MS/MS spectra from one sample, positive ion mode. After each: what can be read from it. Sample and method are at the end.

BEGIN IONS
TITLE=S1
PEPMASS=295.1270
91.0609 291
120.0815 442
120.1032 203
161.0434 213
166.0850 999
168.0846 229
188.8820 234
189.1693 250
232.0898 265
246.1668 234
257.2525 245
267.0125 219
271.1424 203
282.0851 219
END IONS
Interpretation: Tentative composition C14H19N2O5+. This scan alone may not settle the call. It comes off at 2.3 min.

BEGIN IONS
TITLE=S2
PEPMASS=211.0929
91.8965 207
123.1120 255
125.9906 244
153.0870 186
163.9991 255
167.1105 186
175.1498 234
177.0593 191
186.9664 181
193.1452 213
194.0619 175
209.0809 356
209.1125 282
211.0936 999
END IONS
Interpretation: Tentative composition C9H16NaO4+. Another ion of the same compound would help confirm this. Some main peaks are unassigned, so the spectrum may be mixed. It comes off at 3.3 min.

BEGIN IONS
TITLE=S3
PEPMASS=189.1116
125.0977 494
126.1045 179
128.1105 137
145.0661 130
164.1213 53
171.1019 999 C9H15O3+ (H2O lost)
172.1029 67
173.1981 123
187.0561 144
187.0806 102
END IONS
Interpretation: Ion C9H17O4+, likely [M+H]+ of C9H16O4; structure open. This scan alone may not settle the call. It comes off at 3.3 min.
Chance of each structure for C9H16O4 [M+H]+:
- Azelaic acid, O=C(O)CCCCCCCC(=O)O, p=24%
- 3,5-dihydroxy-2,2,6,6-tetramethyloxan-4-one, CC1(C)OC(C)(C)C(O)C(=O)C1O, p=4%
- other, p=72%

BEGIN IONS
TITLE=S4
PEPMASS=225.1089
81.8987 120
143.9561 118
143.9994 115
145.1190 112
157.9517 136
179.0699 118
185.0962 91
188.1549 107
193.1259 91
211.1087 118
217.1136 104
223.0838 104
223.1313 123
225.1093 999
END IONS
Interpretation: Tentative composition C10H18NaO4+. Another ion of the same compound would help confirm this. It comes off at 4.1 min.

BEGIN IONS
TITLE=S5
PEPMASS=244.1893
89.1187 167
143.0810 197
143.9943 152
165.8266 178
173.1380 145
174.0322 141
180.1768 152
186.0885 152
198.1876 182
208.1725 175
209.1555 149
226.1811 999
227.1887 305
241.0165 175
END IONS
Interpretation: Tentative composition C13H26NO3+. Some main peaks are unassigned, so the spectrum may be mixed. It comes off at 4.2 min.

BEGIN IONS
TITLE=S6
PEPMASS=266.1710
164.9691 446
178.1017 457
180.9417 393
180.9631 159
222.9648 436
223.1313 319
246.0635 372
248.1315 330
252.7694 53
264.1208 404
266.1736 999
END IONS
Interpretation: Tentative composition C13H25NNaO3+. Another ion of the same compound would help confirm this. It comes off at 4.3 min.

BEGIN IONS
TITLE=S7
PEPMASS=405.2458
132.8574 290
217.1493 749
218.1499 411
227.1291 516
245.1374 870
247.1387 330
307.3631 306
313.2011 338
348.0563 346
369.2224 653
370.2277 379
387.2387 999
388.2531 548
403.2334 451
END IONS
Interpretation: Tentative composition C21H35F2O5+. This scan alone may not settle the call. It comes off at 4.3 min.

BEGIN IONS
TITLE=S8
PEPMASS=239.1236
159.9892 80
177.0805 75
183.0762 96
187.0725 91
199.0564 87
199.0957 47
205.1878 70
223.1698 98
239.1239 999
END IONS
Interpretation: Tentative composition C11H20NaO4+. Another ion of the same compound would help confirm this. It comes off at 4.5 min.

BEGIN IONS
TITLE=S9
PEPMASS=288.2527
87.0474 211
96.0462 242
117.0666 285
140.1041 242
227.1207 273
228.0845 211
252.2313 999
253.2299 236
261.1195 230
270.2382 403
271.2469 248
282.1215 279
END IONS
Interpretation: Tentative composition C16H34NO3+. Some main peaks are unassigned, so the spectrum may be mixed. It comes off at 4.5 min.

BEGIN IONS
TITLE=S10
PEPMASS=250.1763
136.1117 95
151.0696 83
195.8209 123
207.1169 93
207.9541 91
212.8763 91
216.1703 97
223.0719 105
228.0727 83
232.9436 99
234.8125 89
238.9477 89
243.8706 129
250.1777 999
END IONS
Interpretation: Tentative composition C13H25NNaO2+. Another ion of the same compound would help confirm this. It comes off at 4.6 min.

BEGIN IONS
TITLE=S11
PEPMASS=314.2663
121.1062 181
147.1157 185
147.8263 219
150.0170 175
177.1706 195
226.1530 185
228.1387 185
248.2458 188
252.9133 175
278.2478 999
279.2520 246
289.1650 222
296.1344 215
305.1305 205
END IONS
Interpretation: Tentative composition C18H36NO3+. Some main peaks are unassigned, so the spectrum may be mixed. It comes off at 4.7 min.

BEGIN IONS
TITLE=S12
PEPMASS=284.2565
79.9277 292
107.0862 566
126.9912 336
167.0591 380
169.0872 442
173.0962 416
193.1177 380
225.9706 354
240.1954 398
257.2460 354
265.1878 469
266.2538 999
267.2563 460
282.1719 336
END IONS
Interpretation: Tentative composition C17H34NO2+. This scan alone may not settle the call. Some main peaks are unassigned, so the spectrum may be mixed. It comes off at 4.7 min.

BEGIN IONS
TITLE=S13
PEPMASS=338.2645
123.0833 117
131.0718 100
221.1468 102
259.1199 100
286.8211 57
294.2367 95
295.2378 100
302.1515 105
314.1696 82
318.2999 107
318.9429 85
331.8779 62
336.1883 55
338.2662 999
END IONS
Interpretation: Tentative composition C18H37NNaO3+. Another ion of the same compound would help confirm this. It comes off at 5.0 min.

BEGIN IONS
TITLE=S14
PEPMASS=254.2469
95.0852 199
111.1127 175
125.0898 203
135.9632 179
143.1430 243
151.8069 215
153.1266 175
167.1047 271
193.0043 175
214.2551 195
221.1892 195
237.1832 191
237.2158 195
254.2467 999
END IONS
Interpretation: Tentative composition C16H32NO+. This scan alone may not settle the call. Some main peaks are unassigned, so the spectrum may be mixed. It comes off at 5.1 min.

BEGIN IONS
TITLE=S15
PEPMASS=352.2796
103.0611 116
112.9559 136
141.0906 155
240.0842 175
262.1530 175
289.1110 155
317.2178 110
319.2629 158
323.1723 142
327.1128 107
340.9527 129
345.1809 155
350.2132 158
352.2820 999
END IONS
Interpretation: Tentative composition C19H39NNaO3+. Another ion of the same compound would help confirm this. It comes off at 5.3 min.

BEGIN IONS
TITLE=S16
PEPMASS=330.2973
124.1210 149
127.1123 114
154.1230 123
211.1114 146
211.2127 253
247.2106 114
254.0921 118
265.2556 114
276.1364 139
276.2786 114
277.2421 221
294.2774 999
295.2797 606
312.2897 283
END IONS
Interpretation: Tentative composition C19H40NO3+. This scan alone may not settle the call. It comes off at 5.3 min.

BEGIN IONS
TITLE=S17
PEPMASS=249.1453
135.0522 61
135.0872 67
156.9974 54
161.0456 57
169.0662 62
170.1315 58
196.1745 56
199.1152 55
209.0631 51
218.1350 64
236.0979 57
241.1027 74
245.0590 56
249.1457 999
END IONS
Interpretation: Tentative composition C13H22NaO3+. Another ion of the same compound would help confirm this. It comes off at 5.3 min.

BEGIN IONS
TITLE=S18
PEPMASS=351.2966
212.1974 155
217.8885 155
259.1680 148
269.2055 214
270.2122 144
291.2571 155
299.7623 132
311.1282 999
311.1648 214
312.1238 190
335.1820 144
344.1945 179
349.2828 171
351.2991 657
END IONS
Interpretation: Tentative composition C19H40N2NaO2+. Another ion of the same compound would help confirm this. Some main peaks are unassigned, so the spectrum may be mixed. It comes off at 5.5 min.

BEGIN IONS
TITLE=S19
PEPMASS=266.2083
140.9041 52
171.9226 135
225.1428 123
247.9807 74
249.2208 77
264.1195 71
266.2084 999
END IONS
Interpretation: Tentative composition C14H29NNaO2+. Another ion of the same compound would help confirm this. It comes off at 5.5 min.

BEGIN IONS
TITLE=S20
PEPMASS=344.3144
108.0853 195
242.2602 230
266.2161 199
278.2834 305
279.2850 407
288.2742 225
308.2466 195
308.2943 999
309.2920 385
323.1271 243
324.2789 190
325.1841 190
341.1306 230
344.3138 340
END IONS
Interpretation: Tentative composition C20H42NO3+. Some main peaks are unassigned, so the spectrum may be mixed. It comes off at 5.6 min.

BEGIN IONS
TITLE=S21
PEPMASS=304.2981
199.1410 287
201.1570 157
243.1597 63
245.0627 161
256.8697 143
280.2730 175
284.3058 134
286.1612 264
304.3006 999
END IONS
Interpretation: Tentative composition C21H38N+. This scan alone may not settle the call. It comes off at 5.8 min.

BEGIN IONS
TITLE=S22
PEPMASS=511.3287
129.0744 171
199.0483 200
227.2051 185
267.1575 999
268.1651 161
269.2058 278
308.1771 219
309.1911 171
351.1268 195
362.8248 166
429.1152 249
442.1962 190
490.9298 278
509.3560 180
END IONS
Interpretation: Tentative composition C26H48NaO8+. Another ion of the same compound would help confirm this. Some main peaks are unassigned, so the spectrum may be mixed. It comes off at 5.9 min.

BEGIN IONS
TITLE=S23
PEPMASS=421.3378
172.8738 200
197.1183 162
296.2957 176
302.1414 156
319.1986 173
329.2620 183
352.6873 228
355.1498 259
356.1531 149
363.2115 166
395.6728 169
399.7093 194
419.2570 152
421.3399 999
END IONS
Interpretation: Ion formula C23H46N2NaO3+; adduct and structure open. Another ion of the same compound would help confirm this. Some main peaks are unassigned, so the spectrum may be mixed. It comes off at 6.0 min.

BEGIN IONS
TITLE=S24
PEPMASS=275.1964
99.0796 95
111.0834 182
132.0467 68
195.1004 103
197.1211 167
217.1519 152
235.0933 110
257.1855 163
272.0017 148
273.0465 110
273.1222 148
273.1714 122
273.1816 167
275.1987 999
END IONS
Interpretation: Tentative composition C16H28NaO2+. Another ion of the same compound would help confirm this. It comes off at 7.0 min.

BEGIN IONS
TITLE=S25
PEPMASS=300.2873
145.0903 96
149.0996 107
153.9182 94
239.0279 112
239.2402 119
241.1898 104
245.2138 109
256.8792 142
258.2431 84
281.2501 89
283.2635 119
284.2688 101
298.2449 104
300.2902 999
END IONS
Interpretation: Tentative composition C18H38NO2+. This scan alone may not settle the call. It comes off at 7.0 min.

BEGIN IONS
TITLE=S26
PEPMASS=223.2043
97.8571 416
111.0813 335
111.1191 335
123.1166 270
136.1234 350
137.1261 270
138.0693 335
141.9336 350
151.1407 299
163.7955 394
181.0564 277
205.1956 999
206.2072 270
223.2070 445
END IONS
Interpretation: Tentatively Guaiol(-), CC1CCC(C(C)(C)O)CC2=C1CCC2C or a related isomer (C15H26O, [M+H]+). Some main peaks are unassigned, so the spectrum may be mixed. It comes off at 7.0 min.

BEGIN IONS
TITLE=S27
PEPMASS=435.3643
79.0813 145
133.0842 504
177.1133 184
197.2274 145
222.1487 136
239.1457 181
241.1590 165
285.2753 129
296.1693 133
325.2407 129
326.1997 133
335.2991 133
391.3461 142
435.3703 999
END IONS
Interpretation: Tentative composition C24H51O6+. This scan alone may not settle the call. Some main peaks are unassigned, so the spectrum may be mixed. It comes off at 7.6 min.

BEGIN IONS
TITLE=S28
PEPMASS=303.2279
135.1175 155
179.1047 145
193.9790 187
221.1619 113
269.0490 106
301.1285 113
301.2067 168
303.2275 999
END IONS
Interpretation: Tentative composition C18H32NaO2+. Another ion of the same compound would help confirm this. It comes off at 7.7 min.

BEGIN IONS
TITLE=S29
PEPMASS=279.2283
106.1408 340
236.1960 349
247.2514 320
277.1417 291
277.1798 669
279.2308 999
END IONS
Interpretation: Tentative composition C16H32NaO2+. Another ion of the same compound would help confirm this. It comes off at 8.5 min.

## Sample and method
Sample origin: Homo sapiens
Mass spectrometer: maXis
Preparation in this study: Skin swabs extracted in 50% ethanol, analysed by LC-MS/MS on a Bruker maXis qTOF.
Sample: time: day 1; material: facial skin swab
Project: 3D molecular analysis of skin surface Time Course -man-Face. MS/MS Data
